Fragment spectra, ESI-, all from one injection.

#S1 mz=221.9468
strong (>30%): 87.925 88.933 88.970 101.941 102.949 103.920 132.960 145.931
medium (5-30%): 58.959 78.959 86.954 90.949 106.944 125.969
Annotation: Reads as inorganic or metal-containing ion. Observed at 3.6 min. Energy setting: 60.

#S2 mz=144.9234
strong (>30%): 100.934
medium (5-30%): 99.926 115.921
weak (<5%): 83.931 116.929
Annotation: Reads as inorganic or metal-containing ion. Observed at 3.6 min. Energy setting: 60.

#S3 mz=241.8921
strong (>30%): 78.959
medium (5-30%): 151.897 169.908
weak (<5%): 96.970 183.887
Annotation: Reads as inorganic or metal-containing ion. Observed at 3.6 min. Energy setting: 60.

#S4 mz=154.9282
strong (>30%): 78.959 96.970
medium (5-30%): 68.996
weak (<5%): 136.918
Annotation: Reads as inorganic or metal-containing ion. Observed at 3.7 min. Energy setting: 60.

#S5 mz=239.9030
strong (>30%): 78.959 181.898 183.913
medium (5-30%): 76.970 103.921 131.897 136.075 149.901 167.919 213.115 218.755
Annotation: Reads as inorganic or metal-containing ion. Observed at 3.7 min. Energy setting: 60.

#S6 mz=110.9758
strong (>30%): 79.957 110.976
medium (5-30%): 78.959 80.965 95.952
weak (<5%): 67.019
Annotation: Likely magnesium adduct ion: MgC3H3OS-. Observed at 3.7 min. Energy setting: 60.

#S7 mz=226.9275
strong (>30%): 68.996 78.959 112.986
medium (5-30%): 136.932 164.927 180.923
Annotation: Reads as inorganic or metal-containing ion. The spectrum may be mixed. Observed at 3.7 min. Energy setting: 60.

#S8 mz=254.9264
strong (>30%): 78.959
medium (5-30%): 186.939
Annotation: Reads as inorganic or metal-containing ion. Observed at 3.7 min. Energy setting: 60.

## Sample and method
Mass spectrometer: Thermo Q Exactive Orbitrap
Preparation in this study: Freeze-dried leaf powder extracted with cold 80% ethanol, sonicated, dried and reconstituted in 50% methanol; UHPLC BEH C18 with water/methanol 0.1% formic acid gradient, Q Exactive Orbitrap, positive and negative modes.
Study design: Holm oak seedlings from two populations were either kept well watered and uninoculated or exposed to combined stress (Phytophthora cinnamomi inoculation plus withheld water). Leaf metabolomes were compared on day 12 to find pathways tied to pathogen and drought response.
Method: negative mode
Run type: standard
Material: salicylic acid, abscisic acid, jasmonic acid, hydroxytyrosol mix
This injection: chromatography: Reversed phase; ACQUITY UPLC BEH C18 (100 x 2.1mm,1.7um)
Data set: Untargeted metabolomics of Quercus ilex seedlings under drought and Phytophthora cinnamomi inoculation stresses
